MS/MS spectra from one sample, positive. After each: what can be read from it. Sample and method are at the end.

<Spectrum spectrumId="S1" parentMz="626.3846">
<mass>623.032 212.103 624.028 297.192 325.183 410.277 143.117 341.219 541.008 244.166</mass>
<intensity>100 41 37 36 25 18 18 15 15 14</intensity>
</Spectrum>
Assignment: The ion is C29H52N7O8+. Class: Polypeptides. A better scan would help confirm this. Observed at 238 s.
Peak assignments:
143.117 C7H15N2O+
212.103 C9H14N3O3+
244.166 C11H22N3O3+
325.183 C10H25N6O6+

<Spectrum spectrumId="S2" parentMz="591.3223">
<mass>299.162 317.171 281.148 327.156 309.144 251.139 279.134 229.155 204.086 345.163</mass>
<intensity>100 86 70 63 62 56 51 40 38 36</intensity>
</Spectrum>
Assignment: Ion C26H47N4O11+, likely [M+H]+ of C26H46N4O11; structure open. Observed at 213 s.
Peak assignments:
204.086 C8H14NO5+
229.155 C11H21N2O3+
251.139 C13H19N2O3+
279.134 C14H19N2O4+
281.148 C14H21N2O4+
299.162 C17H21N3O2+•
309.144 C15H21N2O5+
317.171 C14H25N2O6+
327.156 C15H23N2O6+

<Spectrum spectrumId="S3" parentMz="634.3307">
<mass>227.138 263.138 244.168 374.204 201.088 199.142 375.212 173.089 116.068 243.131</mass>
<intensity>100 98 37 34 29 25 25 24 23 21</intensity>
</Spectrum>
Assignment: No confident match or formula. Observed at 213 s.

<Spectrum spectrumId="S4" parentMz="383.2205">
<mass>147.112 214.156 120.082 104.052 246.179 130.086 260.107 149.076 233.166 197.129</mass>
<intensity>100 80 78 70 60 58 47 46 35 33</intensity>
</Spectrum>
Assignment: By mass alone: 147.112 C6H15N2O2+. Observed at 222 s.

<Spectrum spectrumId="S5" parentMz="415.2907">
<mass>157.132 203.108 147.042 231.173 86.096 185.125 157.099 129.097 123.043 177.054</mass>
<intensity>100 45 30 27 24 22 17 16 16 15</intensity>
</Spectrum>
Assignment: Ion C20H39N4O5+, likely [M+H]+ of C20H38N4O5; structure open. Class: Polypeptides. A better scan would help confirm this. Observed at 229 s.
Peak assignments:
86.096 C5H12N+
123.043 C7H7O2+
147.042 C7H5N3O+•
157.132 C8H17N2O+
177.054 C10H9O3+

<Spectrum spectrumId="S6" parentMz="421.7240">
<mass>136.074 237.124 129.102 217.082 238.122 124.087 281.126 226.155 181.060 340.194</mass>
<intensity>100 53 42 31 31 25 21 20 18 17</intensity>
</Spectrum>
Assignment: By mass alone: 129.102 C6H13N2O+. Observed at 214 s.

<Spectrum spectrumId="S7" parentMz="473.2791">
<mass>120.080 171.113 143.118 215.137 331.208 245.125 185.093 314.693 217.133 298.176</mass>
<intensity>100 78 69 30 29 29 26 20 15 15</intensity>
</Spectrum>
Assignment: By mass alone: 120.080 C8H10N+. Observed at 237 s.

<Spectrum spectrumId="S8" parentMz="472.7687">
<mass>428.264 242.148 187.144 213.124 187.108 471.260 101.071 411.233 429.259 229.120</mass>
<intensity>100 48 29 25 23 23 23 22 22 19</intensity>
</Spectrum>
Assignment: By mass alone: 101.071 C4H9N2O+. Observed at 226 s.

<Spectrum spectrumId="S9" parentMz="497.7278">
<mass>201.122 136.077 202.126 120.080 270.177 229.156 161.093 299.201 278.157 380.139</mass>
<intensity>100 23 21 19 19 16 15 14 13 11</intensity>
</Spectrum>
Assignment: By mass alone: 120.080 C8H10N+. Observed at 240 s.

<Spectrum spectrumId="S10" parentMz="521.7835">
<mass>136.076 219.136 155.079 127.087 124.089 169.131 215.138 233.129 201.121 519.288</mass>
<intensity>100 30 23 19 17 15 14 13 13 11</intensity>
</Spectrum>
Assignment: By mass alone: 136.076 C8H10NO+, 127.087 C6H11N2O+. Observed at 215 s.

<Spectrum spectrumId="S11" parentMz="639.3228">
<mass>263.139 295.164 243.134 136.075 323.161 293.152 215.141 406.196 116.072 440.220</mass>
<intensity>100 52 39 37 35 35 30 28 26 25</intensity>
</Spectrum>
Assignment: Tentative composition C30H47N4O11+. A better scan would help confirm this. Observed at 212 s.
Possible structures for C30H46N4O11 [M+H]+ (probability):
CC(C)CC(NC(=O)C(NCC(=O)C(O)C(O)C(O)CO)C(C)O)C(=O)NC(Cc1ccccc1)C(=O)N1CCCC1C(=O)O (in silico) (0.07)
CCC(C)C(NC(=O)C(NCC(=O)C(O)C(O)C(O)CO)C(C)O)C(=O)NC(Cc1ccccc1)C(=O)N1CCCC1C(=O)O (in silico) (0.04)
other (0.89)
Peak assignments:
136.075 C8H10NO+
215.141 C13H17N3+•
243.134 C11H19N2O4+
263.139 C14H19N2O3+
295.164 C15H23N2O4+
323.161 C16H23N2O5+
406.196 C20H28N3O6+
440.220 C26H32O6+•

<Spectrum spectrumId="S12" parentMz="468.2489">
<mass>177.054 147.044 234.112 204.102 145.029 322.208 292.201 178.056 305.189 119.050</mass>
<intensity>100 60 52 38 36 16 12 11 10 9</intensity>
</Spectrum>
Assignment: [M+H]+ of C26H33N3O5; a weak lead is COc1cc(C=CC(=O)NCCCCN(CCCN)C(=O)C=Cc2ccc(O)cc2)ccc1O or something close to it. Observed at 229 s.
Possible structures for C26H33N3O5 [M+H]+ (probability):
COc1cc(C=CC(=O)NCCCCN(CCCN)C(=O)C=Cc2ccc(O)cc2)ccc1O (0.12)
COc1cc(C=CC(=O)NCCCCNCCCNC(=O)C=Cc2ccc(O)cc2)ccc1O (0.11)
COc1cc(C=CC(=O)N(CCCCN)CCCNC(=O)C=Cc2ccc(O)cc2)ccc1O (0.10)
COc1cc(C=CC(=O)NCCCNCCCCNC(=O)C=Cc2ccc(O)cc2)ccc1O (0.05)
other (0.62)
Peak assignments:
145.029 C9H5O2+
147.044 C9H7O2+
177.054 C10H9O3+
204.102 C12H14NO2+
234.112 C13H16NO3+
292.201 C16H26N3O2+
305.189 C22H25O+

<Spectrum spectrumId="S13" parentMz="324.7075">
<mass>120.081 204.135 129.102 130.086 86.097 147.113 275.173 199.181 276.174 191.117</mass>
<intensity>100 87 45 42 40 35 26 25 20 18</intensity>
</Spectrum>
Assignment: By mass alone: 120.081 C8H10N+, 86.097 C5H12N+. Observed at 212 s.

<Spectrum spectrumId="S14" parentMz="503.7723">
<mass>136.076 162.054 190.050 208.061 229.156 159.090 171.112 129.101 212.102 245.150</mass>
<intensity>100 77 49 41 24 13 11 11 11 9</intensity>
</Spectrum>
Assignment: Not annotated. Observed at 217 s.

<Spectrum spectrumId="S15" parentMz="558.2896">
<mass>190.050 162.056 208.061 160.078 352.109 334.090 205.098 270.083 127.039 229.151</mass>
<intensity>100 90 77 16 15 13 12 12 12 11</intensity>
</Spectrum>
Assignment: By mass alone: 127.039 C6H7O3+. Observed at 219 s.

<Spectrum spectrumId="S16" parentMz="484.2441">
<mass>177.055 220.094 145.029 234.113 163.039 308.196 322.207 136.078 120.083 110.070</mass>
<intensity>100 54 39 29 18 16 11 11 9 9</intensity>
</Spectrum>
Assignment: [M+H]+ of C26H33N3O6; probably Caffeoyl,feruloyl-spermidine, COc1cc(C=CC(=O)NCCCCNCCCNC(=O)C=Cc2ccc(O)c(O)c2)ccc1O or a near isomer. Observed at 216 s.
Possible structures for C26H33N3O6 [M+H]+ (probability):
Caffeoyl,feruloyl-spermidine, COc1cc(C=CC(=O)NCCCCNCCCNC(=O)C=Cc2ccc(O)c(O)c2)ccc1O (0.18)
COc1cc(C=CC(=O)N(CCCCN)CCCNC(=O)C=Cc2ccc(O)c(O)c2)ccc1O (in silico) (0.03)
other (0.79)
Peak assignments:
145.029 C9H5O2+
163.039 C9H7O3+
177.055 C10H9O3+
234.113 C13H16NO3+
308.196 C16H26N3O3+

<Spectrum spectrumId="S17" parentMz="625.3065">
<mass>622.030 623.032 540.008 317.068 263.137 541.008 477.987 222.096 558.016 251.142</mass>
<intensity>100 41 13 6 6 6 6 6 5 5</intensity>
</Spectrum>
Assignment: Tentative composition C29H45N4O11+. A better scan would help confirm this. Much of the strong signal is not assigned to this ion. Observed at 229 s.

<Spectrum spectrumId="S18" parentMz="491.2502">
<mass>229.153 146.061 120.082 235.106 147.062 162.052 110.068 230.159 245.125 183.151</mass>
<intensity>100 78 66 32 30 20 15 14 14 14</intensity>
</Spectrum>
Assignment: Tentative composition C24H35N4O7+. A better scan would help confirm this. Observed at 232 s.
Peak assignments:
229.153 C11H21N2O3+

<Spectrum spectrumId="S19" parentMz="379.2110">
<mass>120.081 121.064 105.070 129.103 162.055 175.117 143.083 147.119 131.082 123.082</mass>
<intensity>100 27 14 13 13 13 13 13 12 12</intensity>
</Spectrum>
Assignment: By mass alone: 120.081 C8H10N+, 105.070 C8H9+. Observed at 234 s.

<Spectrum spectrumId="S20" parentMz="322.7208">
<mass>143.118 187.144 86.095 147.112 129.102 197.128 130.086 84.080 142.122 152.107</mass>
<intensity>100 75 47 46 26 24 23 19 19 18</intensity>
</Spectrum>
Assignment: Unassigned. Observed at 226 s.

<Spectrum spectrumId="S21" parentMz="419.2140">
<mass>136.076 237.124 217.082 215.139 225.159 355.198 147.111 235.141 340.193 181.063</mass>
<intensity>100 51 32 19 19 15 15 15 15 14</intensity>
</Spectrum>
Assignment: Precursor loses CH2O2 + H2O to 355.198. By mass alone: 136.076 C8H10NO+. Observed at 213 s.

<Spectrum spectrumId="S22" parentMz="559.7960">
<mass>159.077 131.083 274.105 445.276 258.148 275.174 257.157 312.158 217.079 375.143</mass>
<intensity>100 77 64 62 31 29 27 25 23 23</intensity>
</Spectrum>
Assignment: Not annotated. Observed at 230 s.

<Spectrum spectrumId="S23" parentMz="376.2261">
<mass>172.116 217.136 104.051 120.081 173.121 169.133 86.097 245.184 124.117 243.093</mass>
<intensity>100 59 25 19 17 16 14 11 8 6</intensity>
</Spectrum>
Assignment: Tentative composition C17H34N3O4S+. Observed at 228 s.
Possible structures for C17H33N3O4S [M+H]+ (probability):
Met-Leu-Leu, CSCCC(N)C(=O)NC(CC(C)C)C(=O)NC(CC(C)C)C(=O)O (0.08)
Met-Ile-Leu, CCC(C)C(NC(=O)C(N)CCSC)C(=O)NC(CC(C)C)C(=O)O (0.06)
other (0.86)
Peak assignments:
86.097 C5H12N+
120.081 C8H10N+
169.133 C9H17N2O+
172.116 C9H18NS+
217.136 C10H21N2OS+
245.184 C12H25N2O3+

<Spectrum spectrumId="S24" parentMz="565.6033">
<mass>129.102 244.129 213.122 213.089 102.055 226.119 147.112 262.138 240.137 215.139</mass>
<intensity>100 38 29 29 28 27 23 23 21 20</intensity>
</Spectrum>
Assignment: By mass alone: 147.112 C6H15N2O2+, 102.055 C4H8NO2+. Observed at 230 s.

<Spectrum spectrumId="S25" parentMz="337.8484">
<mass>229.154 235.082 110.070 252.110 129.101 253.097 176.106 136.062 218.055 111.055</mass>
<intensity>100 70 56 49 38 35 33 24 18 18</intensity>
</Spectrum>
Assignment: By mass alone: 111.055 C5H7N2O+, 110.070 C5H8N3+. Observed at 212 s.

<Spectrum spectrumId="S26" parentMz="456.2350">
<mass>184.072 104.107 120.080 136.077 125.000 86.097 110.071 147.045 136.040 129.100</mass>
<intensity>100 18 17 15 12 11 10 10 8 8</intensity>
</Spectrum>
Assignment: Tentative composition C19H39NO9P+. Class: Glycerophospholipids. Observed at 238 s.
Peak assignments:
104.107 C5H14NO+
120.080 C8H10N+
125.000 C2H6O4P+
136.040 C7H6NO2+
147.045 C9H7O2+
184.072 C5H15NO4P+

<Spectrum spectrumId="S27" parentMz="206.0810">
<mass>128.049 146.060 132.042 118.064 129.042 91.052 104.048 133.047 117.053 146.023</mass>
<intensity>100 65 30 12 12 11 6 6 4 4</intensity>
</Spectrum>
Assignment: [M+H]+ of C11H11NO3; best candidate, uncertain: Methyl oxindole-3-acetate, COC(=O)CC1C(=O)Nc2ccccc21. Class: Indoles and derivatives. Observed at 231 s.
Possible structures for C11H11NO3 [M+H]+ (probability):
Methyl oxindole-3-acetate, COC(=O)CC1C(=O)Nc2ccccc21 (0.65)
2-(4-oxo-2,3-dihydro-1H-quinolin-2-yl)acetic acid, O=C(O)CC1CC(=O)c2ccccc2N1 (0.04)
other (0.31)
Peak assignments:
118.064 C8H8N+ (C3H4O3 lost)
128.049 C9H6N+ (C2H6O3 lost)
146.060 C9H8NO+ (C2H4O2 lost)

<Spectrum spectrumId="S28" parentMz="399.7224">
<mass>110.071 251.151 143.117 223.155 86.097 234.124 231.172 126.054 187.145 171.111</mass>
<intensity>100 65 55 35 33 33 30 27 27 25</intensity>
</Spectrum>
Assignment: By mass alone: 110.071 C5H8N3+, 86.097 C5H12N+. Observed at 222 s.

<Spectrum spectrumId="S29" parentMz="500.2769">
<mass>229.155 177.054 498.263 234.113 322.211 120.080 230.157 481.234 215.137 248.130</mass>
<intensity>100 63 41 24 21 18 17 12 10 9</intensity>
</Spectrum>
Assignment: Tentative composition C27H38N3O6+. A better scan would help confirm this. Observed at 233 s.
Peak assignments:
120.080 C8H10N+
177.054 C10H9O3+
229.155 C11H21N2O3+
234.113 C13H16NO3+
322.211 C17H28N3O3+

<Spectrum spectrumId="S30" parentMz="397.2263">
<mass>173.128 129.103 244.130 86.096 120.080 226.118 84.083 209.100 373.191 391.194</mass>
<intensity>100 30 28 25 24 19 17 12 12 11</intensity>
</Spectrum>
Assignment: By mass alone: 129.103 C6H13N2O+, 120.080 C8H10N+, 86.096 C5H12N+. Observed at 235 s.

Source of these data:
Sample origin: Mus musculus
Acquired on: maXis
Study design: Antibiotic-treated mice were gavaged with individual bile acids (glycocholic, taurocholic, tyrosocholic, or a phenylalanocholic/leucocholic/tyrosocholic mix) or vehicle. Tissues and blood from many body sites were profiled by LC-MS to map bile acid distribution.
Treatment: gavage of phenylalanocholic, leucocholic and tyrosocholic acid mix
Health: healthy
Material: caecum
Extract: methanol-water (7:3)
Background: antibiotic treated (ampicillin, vancomycin, neomycin, metronidazole)
Method: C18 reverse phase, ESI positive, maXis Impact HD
Data set: Antibiotic Mice All Tissue
Keywords: Antibiotics, Bile Acids, Mice tissue
